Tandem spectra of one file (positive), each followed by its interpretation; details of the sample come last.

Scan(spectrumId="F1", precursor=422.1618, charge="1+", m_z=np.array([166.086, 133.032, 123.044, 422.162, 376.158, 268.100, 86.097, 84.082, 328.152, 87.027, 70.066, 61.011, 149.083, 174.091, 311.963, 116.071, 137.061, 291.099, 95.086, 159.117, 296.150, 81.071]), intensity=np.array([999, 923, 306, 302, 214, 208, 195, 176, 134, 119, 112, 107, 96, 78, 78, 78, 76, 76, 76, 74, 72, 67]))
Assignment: Formula candidates: C21H28NO6S+ 0.31. Precursor loses CH2O2 to 376.158. Low-mass fragments fit 159.117 C12H15+, 123.044 C7H7O2+, 116.071 C5H10NO2+, 95.086 C7H11+, 86.097 C5H12N+, 84.082 C5H10N+, 81.071 C6H9+, 70.066 C4H8N+. Retention time: 3.9 min.

Scan(spectrumId="F2", precursor=535.3751, charge="1+", m_z=np.array([84.081, 535.373, 517.364, 307.242, 95.086, 70.066, 353.248, 335.236, 81.034, 129.102, 86.097, 110.060, 130.086, 325.252, 109.101, 72.081, 116.071, 436.202, 403.335, 121.101, 120.081, 107.086]), intensity=np.array([999, 397, 152, 147, 128, 124, 121, 110, 109, 105, 98, 93, 82, 75, 74, 72, 70, 69, 62, 61, 60, 59]), label=["C5H10N+", "C30H51N2O6+ (precursor)", "C30H49N2O5+ loss of H2O", "", "C7H11+", "C4H8N+", "", "", "C5H5O+", "C6H13N2O+", "C5H12N+", "C6H8NO+", "C6H12NO2+", "C23H33O+", "C8H13+", "C4H10N+", "C5H10NO2+", "", "", "C9H13+", "C8H10N+", "C8H11+"])
Assignment: C30H51N2O6+; most likely C30H50N2O6 as [M+H]+. No structure assigned. This scan alone may not settle the call. Retention time: 3.8 min.

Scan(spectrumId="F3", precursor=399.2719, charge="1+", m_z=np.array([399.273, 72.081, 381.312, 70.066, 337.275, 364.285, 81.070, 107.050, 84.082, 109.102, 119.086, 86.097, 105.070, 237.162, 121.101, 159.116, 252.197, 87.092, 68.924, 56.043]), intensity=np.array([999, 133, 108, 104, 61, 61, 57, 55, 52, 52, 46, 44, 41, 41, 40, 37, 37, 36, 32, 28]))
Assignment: Low-mass fragments fit 121.101 C9H13+, 119.086 C9H11+, 109.102 C8H13+, 107.050 C7H7O+, 105.070 C8H9+, 87.092 C4H11N2+, 86.097 C5H12N+, 84.082 C5H10N+, 81.070 C6H9+, 72.081 C4H10N+, 70.066 C4H8N+. Retention time: 4.0 min.

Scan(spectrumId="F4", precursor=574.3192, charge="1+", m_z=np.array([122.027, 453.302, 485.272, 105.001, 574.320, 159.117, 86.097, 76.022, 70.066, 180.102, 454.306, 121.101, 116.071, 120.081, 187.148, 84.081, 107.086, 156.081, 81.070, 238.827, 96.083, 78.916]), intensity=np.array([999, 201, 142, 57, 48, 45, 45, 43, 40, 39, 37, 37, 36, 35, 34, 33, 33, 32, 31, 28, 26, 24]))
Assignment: Formula candidates: C32H48NO6S+ 0.70. Under C32H48NO6S+: peaks explained: 485.272 C29H41O4S+, 453.302 C29H41O4+, 159.117 C12H15+, 122.027 C3H8NO2S+, 105.001 C3H5O2S+, 86.097 C5H12N+, 76.022 C2H6NS+. Retention time: 4.1 min.

Scan(spectrumId="F5", precursor=438.1291, charge="1+", m_z=np.array([263.081, 309.086, 281.092, 438.129, 86.097, 84.081, 70.066, 310.090, 264.084, 109.101, 124.039, 159.117, 420.121, 213.163, 107.086, 121.102, 93.070, 79.910, 83.078, 81.070, 105.070, 109.066]), intensity=np.array([999, 913, 452, 363, 195, 168, 130, 109, 102, 94, 93, 87, 80, 80, 71, 67, 65, 63, 62, 62, 60, 59]), label=["C16H11N2O2+", "C17H13N2O4+", "C16H13N2O3+", "C22H20N3O7+ (precursor)", "", "C5H10N+", "C4H8N+", "", "", "C8H13+", "C6H6NO2+", "C12H15+", "C22H18N3O6+ loss of H2O", "", "C8H11+", "C9H13+", "C7H9+", "", "", "C6H9+", "C8H9+", "C7H9O+"])
Assignment: C22H20N3O7+; most likely C22H19N3O7 as [M+H]+. No structure assigned. Retention time: 4.0 min.
Structure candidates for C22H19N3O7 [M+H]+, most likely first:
  O=C(O)CCC(NC(=O)c1cc2c([nH]c3ccccc32)c(-c2ccc(CO)o2)n1)C(=O)O (in silico) (0.21)
  something else (0.79)

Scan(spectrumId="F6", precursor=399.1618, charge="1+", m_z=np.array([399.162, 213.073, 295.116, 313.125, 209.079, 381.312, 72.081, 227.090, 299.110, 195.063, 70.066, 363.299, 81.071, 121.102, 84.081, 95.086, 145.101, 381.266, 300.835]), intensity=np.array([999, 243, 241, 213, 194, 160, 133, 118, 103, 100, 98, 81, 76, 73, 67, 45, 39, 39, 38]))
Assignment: Low-mass fragments fit 145.101 C11H13+, 121.102 C9H13+, 95.086 C7H11+, 84.081 C5H10N+, 81.071 C6H9+, 72.081 C4H10N+, 70.066 C4H8N+. Retention time: 4.1 min.

Scan(spectrumId="F7", precursor=455.3114, charge="1+", m_z=np.array([437.301, 84.081, 455.314, 130.086, 86.097, 70.066, 419.291, 438.305, 290.210, 392.280, 147.116, 120.081, 180.102, 136.076, 107.086, 146.022, 283.146, 81.071, 121.101, 72.081, 298.899, 405.985]), intensity=np.array([999, 649, 268, 254, 231, 166, 140, 129, 127, 127, 108, 105, 105, 87, 85, 77, 75, 74, 71, 69, 59, 57]), label=["C24H41N2O5+ loss of H2O", "C5H10N+", "C24H43N2O6+ (precursor)", "C6H12NO2+", "C5H12N+", "C4H8N+", "C24H39N2O4+ loss of 2 H2O", "", "", "C23H38NO4+ loss of CH5NO2", "C11H15+", "C8H10N+", "C10H14NO2+", "C8H10NO+", "C8H11+", "", "", "C6H9+", "C9H13+", "C4H10N+", "", ""])
Assignment: Composition C24H43N2O6+; not identified further. This scan alone may not settle the call. Retention time: 3.8 min.

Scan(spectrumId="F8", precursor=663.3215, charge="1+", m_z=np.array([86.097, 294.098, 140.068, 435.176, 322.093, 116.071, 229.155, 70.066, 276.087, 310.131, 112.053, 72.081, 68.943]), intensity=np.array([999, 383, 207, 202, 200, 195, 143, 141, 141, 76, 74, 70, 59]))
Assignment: Low-mass fragments fit 116.071 C5H10NO2+, 86.097 C5H12N+, 72.081 C4H10N+, 70.066 C4H8N+. Retention time: 4.1 min.

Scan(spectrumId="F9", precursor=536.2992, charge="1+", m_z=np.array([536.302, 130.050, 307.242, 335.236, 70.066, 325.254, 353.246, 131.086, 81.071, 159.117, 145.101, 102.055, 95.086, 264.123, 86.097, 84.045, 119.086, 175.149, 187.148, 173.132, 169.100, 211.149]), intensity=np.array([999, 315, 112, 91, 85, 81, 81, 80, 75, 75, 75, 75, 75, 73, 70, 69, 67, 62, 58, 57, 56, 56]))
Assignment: Formula candidates: C32H42NO6+ 0.50. Low-mass fragments fit 173.132 C13H17+, 159.117 C12H15+, 145.101 C11H13+, 131.086 C10H11+, 130.050 C5H8NO3+, 119.086 C9H11+, 102.055 C4H8NO2+, 95.086 C7H11+, 86.097 C5H12N+, 81.071 C6H9+, 70.066 C4H8N+. Retention time: 4.2 min.

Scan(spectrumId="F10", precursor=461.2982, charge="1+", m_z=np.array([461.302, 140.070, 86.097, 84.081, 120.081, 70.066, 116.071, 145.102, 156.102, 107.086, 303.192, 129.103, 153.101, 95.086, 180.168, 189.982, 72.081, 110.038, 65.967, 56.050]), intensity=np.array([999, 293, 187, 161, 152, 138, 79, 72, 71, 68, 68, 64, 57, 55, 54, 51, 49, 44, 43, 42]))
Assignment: Low-mass fragments fit 156.102 C8H14NO2+, 145.102 C11H13+, 129.103 C6H13N2O+, 120.081 C8H10N+, 116.071 C5H10NO2+, 107.086 C8H11+, 95.086 C7H11+, 86.097 C5H12N+, 84.081 C5H10N+, 72.081 C4H10N+, 70.066 C4H8N+. Retention time: 3.7 min.

Scan(spectrumId="F11", precursor=585.2904, charge="1+", m_z=np.array([116.071, 295.166, 323.160, 120.081, 182.081, 86.097, 263.139, 70.066, 154.086, 84.081, 442.234, 164.831, 299.930, 476.735, 108.933, 56.914]), intensity=np.array([999, 968, 956, 884, 585, 342, 223, 222, 148, 139, 133, 83, 79, 76, 67, 53]), label=["C5H10NO2+", "C15H23N2O4+", "C16H23N2O5+", "C8H10N+", "C9H12NO3+", "C5H12N+", "C14H19N2O3+", "C4H8N+", "C8H12NO2+", "C5H10N+", "C24H32N3O5+", "", "", "", "", ""])
Assignment: C30H41N4O8+; most likely C30H40N4O8 as [M+H]+. No structure assigned. Retention time: 4.2 min.

Scan(spectrumId="F12", precursor=471.1833, charge="1+", m_z=np.array([471.184, 281.099, 195.063, 299.110, 213.073, 367.136, 385.147, 301.155, 293.227, 185.132, 453.337, 109.101, 444.217, 378.203, 159.117, 161.133, 173.132, 95.086, 311.237, 86.097, 435.326, 133.101]), intensity=np.array([999, 613, 403, 362, 280, 247, 214, 95, 49, 43, 42, 37, 36, 36, 35, 34, 33, 32, 32, 30, 30, 29]), label=["C20H32NaO11+ (precursor)", "C12H18NaO6+", "C8H12NaO4+", "C12H20NaO7+", "C8H14NaO5+", "C16H24NaO8+", "C16H26NaO9+ loss of C4H6O2", "", "", "C14H17+", "", "C8H13+", "", "", "C12H15+", "C12H17+", "C13H17+", "C7H11+", "", "", "", "C10H13+"])
Assignment: [M+Na]+ of C20H32O11, probably CC(O)CC(=O)OC(C)CC(=O)OC(C)CC(=O)OC(C)CC(=O)OC(C)CC(=O)O. Class: Carboxylic acids and derivatives. Retention time: 4.3 min.
Structure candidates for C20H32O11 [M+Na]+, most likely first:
  CC(O)CC(=O)OC(C)CC(=O)OC(C)CC(=O)OC(C)CC(=O)OC(C)CC(=O)O (0.75)
  something else (0.25)

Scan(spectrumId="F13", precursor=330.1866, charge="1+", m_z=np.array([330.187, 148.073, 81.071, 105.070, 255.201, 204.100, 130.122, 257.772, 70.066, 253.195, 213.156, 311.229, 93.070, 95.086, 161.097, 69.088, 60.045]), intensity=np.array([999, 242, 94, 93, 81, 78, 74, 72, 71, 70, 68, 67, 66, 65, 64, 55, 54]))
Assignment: Low-mass fragments fit 105.070 C8H9+, 95.086 C7H11+, 93.070 C7H9+, 81.071 C6H9+, 70.066 C4H8N+. Retention time: 4.1 min.

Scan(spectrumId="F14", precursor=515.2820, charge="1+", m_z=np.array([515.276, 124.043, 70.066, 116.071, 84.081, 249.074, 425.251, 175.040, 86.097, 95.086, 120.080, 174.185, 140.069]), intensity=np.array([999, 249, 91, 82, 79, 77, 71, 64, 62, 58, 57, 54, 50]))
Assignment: Low-mass fragments fit 174.185 C10H24NO+, 120.080 C8H10N+, 116.071 C5H10NO2+, 95.086 C7H11+, 86.097 C5H12N+, 84.081 C5H10N+, 70.066 C4H8N+. Retention time: 4.1 min.

Scan(spectrumId="F15", precursor=415.3166, charge="1+", m_z=np.array([72.081, 257.186, 415.316, 397.305, 70.066, 361.284, 240.159, 379.294, 255.175, 239.176, 81.070, 343.275, 171.080, 84.081, 95.086, 105.070, 107.049, 98.060, 110.060, 69.070, 86.097, 116.071]), intensity=np.array([999, 781, 504, 498, 497, 472, 432, 394, 347, 342, 309, 284, 238, 214, 176, 169, 163, 151, 142, 135, 133, 133]), label=["C4H10N+", "C13H25N2O3+", "C22H43N2O5+ (precursor)", "", "C4H8N+", "", "C13H22NO3+", "", "", "C13H23N2O2+", "C6H9+", "C22H35N2O+ loss of H8O4", "C12H11O+", "C5H10N+", "C7H11+", "C8H9+", "C7H7O+", "C5H8NO+", "C6H8NO+", "C5H9+", "C5H12N+", "C5H10NO2+"])
Assignment: C22H43N2O5+; most likely C22H42N2O5 as [M+H]+. No structure assigned. Retention time: 3.8 min.

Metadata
Species: Rattus norvegicus
Acquired on: Q Exactive
Study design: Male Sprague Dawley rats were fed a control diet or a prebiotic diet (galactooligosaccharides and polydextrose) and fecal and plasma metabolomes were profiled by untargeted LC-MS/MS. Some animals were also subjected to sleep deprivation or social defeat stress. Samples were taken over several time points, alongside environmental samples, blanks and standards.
This injection: method: C18 reverse phase, positive mode, Q Exactive; time: time point 1; latitude and longitude as deposited: 42.06 N, 87.67 W; treatment: control diet; extract: methanol-water methanol-water (1:1); strain: Sprague Dawley; material: feces
Dataset: ONR Primary - Stool and Plasma
Repository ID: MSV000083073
